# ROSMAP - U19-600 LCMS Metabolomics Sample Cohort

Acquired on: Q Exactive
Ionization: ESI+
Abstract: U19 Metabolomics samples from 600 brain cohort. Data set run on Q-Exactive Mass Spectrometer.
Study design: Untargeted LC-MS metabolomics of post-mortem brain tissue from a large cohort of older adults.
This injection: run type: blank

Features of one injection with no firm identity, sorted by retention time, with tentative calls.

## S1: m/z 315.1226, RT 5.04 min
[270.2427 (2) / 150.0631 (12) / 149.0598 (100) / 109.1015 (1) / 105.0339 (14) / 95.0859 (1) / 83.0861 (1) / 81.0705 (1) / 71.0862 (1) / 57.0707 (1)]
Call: Peaks explained: 149.0598 C9H9O2+, 105.0339 C7H5O+. Likely Diethylene glycol dibenzoate, O=C(OCCOCCOC(=O)c1ccccc1)c1ccccc1 (C18H18O5, [M+H]+).
Possible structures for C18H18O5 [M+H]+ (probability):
Diethylene glycol dibenzoate, O=C(OCCOCCOC(=O)c1ccccc1)c1ccccc1: 84%
something else: 16%

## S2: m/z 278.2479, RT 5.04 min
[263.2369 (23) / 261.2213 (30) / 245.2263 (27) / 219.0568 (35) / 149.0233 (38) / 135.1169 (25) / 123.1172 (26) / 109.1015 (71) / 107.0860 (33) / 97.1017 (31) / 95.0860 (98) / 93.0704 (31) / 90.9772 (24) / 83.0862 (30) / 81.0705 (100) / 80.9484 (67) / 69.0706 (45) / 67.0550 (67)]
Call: Losses from the precursor: NH3 to 261.2213. Main product ions: 109.1015 C8H13+, 95.0860 C7H11+, 81.0705 C6H9+, 67.0550 C5H7+. Ion formula probably C18H32NO+.

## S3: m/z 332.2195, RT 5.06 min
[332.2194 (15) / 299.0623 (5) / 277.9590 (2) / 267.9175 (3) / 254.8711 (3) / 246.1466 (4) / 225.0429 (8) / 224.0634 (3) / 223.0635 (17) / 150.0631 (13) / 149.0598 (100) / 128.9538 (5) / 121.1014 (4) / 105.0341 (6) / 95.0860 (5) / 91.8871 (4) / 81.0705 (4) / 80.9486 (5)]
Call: Reads as metal adduct ion.

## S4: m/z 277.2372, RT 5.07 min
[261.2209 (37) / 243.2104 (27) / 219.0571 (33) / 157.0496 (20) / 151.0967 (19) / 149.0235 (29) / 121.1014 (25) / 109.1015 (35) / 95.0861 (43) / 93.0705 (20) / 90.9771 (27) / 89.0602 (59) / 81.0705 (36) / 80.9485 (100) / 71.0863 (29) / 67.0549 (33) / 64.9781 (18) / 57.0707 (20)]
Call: Assigned ions: 109.1015 C8H13+, 95.0861 C7H11+, 81.0705 C6H9+. Ion C15H33O4+, likely [M+H]+ of C15H32O4; structure open.
Possible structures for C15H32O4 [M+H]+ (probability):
2-[2-(2-nonoxyethoxy)ethoxy]ethanol, CCCCCCCCCOCCOCCOCCO: 27%
something else: 73%

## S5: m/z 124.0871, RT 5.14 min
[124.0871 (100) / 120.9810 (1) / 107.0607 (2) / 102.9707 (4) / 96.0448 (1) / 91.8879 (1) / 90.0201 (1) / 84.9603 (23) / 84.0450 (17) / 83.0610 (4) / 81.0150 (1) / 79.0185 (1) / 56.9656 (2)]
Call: Ion formula probably C6H10N3+. A better scan would help confirm this.

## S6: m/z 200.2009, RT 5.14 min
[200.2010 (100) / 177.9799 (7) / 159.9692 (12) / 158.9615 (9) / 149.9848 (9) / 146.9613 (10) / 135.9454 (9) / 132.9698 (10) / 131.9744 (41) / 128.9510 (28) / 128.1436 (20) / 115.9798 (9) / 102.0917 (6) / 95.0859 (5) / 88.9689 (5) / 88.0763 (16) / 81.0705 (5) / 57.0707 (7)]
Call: Main product ions: 128.1436 C8H18N+, 88.0763 C4H10NO+, 57.0707 C4H9+. Ion C12H26NO+, likely [M+H]+ of C12H25NO; structure open.

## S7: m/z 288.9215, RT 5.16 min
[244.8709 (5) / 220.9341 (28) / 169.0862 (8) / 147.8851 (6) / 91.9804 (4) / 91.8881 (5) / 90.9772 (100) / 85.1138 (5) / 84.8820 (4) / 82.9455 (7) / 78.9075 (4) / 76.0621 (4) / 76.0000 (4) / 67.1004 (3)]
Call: Reads as inorganic or metal-containing ion.

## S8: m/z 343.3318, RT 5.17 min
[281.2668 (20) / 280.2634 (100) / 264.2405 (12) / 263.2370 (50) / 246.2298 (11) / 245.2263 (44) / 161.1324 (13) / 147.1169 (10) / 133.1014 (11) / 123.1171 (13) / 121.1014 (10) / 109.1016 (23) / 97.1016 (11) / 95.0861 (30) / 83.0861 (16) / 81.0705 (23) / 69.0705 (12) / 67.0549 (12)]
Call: Small ions: 133.1014 C10H13+, 123.1171 C9H15+, 109.1016 C8H13+, 95.0861 C7H11+, 83.0861 C6H11+, 81.0705 C6H9+, 69.0705 C5H9+, 67.0549 C5H7+. Formula candidates: C20H43N2O2+ (71% of fragment height). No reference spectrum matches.
